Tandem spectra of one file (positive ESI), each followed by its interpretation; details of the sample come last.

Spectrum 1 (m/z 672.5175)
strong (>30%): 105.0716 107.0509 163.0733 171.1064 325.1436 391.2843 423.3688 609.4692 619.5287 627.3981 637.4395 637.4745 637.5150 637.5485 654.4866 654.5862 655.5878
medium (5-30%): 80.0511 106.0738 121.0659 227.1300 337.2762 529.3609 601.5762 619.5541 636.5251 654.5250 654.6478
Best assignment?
Small ions: 121.0659 C8H9O+. Observed at 9.7 min.

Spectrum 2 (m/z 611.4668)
strong (>30%): 423.3604 [C30H47O+]
medium (5-30%): 109.1040 310.3139 355.0701 356.0771 396.3633 593.5556
Annotation?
Tentative composition C39H63O5+. Observed at 9.7 min.
Structure candidates for C39H62O5 [M+H]+, most likely first: C=CC1C2CCC(O2)C1C(O)OC1CCC2(C)C(CCC3(C)C2CC=C2C4CC(C)(C(O)OC)CCC4(C)CCC23C)C1C, p=35% | something else, p=65%

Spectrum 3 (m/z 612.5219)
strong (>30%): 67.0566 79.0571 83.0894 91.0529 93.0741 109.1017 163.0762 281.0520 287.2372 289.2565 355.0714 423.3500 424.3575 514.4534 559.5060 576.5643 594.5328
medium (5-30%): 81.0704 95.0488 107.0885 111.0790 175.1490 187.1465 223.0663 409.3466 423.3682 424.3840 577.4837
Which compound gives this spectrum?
Losses from the precursor: H2O + NH3 to 577.4837. Small ions: 109.1017 C8H13+, 81.0704 C6H9+. Observed at 9.8 min.

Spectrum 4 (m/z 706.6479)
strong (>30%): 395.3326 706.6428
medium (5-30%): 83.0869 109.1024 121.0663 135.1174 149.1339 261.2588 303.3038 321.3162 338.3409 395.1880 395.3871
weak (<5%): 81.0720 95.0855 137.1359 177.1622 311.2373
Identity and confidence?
Tentative formulas, best first: C48H84NO2+ (score 0.53, explains 84%). If C48H84NO2+: fragment formulas: 395.3871 C26H51O2+, 395.3326 C28H43O+, 338.3409 C22H44NO+, 321.3162 C22H41O+, 311.2373 C22H31O+, 303.3038 C22H39+, 261.2588 C19H33+, 149.1339 C11H17+, 135.1174 C10H15+, 121.0663 C8H9O+, 109.1024 C8H13+, 95.0855 C7H11+, 83.0869 C6H11+. Observed at 9.8 min.

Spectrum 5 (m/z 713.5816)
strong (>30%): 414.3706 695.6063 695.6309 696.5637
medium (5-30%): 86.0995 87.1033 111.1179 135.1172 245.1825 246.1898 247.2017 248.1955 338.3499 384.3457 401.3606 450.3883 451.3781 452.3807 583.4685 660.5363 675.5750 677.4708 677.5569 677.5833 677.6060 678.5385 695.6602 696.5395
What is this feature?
Losses from the precursor: HCl to 677.6060. Small ions: 135.1172 C10H15+, 111.1179 C8H15+. Observed at 9.9 min.

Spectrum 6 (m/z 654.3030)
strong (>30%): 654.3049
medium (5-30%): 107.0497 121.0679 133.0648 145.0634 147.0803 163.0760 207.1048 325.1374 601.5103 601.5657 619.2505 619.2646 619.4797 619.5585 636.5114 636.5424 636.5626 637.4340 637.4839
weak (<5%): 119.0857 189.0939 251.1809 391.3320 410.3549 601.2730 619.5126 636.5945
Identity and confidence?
Tentative composition C39H44NO8+. A better scan would help confirm this. Observed at 9.9 min.

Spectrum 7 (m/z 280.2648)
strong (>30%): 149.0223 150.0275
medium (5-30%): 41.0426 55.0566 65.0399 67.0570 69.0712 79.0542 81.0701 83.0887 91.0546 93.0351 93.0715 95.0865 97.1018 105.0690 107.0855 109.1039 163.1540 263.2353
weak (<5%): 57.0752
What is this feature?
Tentative composition C18H34NO+. A better scan would help confirm this. Some main peaks are unassigned, so the spectrum may be mixed. Observed at 9.9 min.

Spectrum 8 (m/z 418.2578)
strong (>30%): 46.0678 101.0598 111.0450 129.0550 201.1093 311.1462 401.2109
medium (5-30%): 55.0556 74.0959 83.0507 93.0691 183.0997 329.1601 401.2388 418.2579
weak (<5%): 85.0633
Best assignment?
Small ions: 111.0450 C6H7O2+, 74.0959 C4H12N+, 55.0556 C4H7+. Observed at 9.9 min.

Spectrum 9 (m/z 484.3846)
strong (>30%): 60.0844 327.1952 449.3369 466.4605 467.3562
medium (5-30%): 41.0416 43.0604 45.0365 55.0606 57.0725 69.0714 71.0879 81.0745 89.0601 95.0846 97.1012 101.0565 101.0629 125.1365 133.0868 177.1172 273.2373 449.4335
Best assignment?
Losses from the precursor: NH3 to 467.3562. Small ions: 97.1012 C7H13+, 89.0601 C4H9O2+. Observed at 10.0 min.

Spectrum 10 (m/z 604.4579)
strong (>30%): 177.1279 [C12H17O+] 207.1036 [C12H15O3+] 263.1629 [C16H23O3+] 383.3687 [C28H47+] 604.4612 [C36H62NO6+ (precursor)]
medium (5-30%): 87.0460 95.0900 121.0647 [C8H9O+] 138.0561 [C7H8NO2+] 147.1176 [C11H15+] 161.1431 168.0665 [C8H10NO3+] 175.1493 [C13H19+] 186.0799 195.0396 204.0874 [C8H14NO5+] 215.1790 [C16H23+] 243.2032 257.2266 [C19H29+] 475.2333
weak (<5%): 123.1183 [C9H15+] 229.2023 531.2995
Identity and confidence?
Ion C36H62NO6+, likely [M+H]+ of C36H61NO6; structure open. Observed at 10.0 min.
Structure candidates for C36H61NO6 [M+H]+, most likely first: CC(=O)NC1C(OC2CCC3(C)C(=CCC4C3CCC3(C)C(C(C)CCC(C)C(C)C)CCC43)C2)OC(CO)C(O)C1O, p=34% | something else, p=66%

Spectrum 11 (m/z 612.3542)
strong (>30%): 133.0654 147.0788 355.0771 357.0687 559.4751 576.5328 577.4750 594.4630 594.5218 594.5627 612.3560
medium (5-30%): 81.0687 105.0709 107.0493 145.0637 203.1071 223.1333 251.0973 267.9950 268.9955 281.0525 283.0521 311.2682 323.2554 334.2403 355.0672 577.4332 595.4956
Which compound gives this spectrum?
Small ions: 105.0709 C8H9+. Observed at 10.0 min.

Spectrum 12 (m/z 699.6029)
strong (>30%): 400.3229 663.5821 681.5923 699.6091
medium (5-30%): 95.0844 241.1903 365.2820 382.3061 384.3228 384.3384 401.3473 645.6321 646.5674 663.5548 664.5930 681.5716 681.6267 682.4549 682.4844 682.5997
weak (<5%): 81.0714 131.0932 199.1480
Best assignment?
Tentative formulas, best first: C44H79N2O4+ (score 0.15, explains 70%). Losses from the precursor: H2O to 681.5923, 2 H2O to 663.5821. Observed at 10.0 min.

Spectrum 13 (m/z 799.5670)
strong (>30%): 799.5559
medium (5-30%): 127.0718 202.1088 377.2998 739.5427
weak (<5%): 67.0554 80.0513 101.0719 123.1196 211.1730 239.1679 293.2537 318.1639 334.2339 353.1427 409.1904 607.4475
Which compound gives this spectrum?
Losses from the precursor: C2H4O2 to 739.5427. Small ions: 101.0719 C4H9N2O+, 67.0554 C5H7+. Observed at 10.1 min.

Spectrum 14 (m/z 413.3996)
strong (>30%): 71.0825 83.0873 97.1002 [C7H13+] 111.1170 [C8H15+]
medium (5-30%): 95.0880
Best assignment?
Ion C26H53O3+, likely [M+H]+ of C26H52O3; structure open. Likely class: Fatty Acyls. Observed at 10.1 min.
Structure candidates for C26H52O3 [M+H]+, most likely first: hydroxyhexacosanoate, CCCCCCCCCCCCCCCCCCCCCCCCC(O)C(=O)O, p=42% | octyl 12-hydroxyoctadecanoate, CCCCCCCCOC(=O)CCCCCCCCCCC(O)CCCCCC, p=7% | ethyl 2-hydroxytetracosanoate, CCCCCCCCCCCCCCCCCCCCCCC(O)C(=O)OCC, p=5% | 3-hydroxyhexacosanoic acid, CCCCCCCCCCCCCCCCCCCCCCCC(O)CC(=O)O, p=5% | 12-hydroxyhexacosanoic acid, CCCCCCCCCCCCCCC(O)CCCCCCCCCCC(=O)O, p=5% | something else, p=36%

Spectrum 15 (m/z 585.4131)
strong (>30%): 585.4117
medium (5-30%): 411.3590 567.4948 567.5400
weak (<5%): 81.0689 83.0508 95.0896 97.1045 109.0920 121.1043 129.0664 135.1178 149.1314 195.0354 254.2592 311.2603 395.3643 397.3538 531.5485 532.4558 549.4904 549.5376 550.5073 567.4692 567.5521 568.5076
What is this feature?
Tentative composition C34H58NaO6+. Another ion of the same compound would help confirm this. Observed at 10.1 min.

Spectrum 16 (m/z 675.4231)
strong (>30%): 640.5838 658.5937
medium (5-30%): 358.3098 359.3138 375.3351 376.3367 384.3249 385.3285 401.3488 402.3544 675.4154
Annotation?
Tentative composition C40H60NaO7+. Another ion of the same compound would help confirm this. Some main peaks are unassigned, so the spectrum may be mixed. Observed at 10.1 min.

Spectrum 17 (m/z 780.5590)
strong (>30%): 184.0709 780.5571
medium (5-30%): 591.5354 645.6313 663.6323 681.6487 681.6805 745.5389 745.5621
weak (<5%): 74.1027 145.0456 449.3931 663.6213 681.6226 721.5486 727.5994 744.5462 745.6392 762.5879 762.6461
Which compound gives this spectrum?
Tentative composition C44H79NO8P+. A better scan would help confirm this. Observed at 10.1 min.

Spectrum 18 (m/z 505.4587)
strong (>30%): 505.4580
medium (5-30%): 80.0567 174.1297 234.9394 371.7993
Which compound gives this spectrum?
Tentative composition C31H62NaO3+. Another ion of the same compound would help confirm this. Observed at 10.1 min.

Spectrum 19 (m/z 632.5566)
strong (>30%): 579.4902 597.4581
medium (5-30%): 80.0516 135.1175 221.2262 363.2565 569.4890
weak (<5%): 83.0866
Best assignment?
Tentative composition C38H75NNaO4+. Another ion of the same compound would help confirm this. Observed at 10.2 min.

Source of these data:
Source given for the study: unidentified soil organisms
MS platform: TripleTOF 5600
Study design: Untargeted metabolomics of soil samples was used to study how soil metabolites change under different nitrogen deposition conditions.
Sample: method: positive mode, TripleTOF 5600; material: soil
Dataset: Nitrogen deposition soil samples
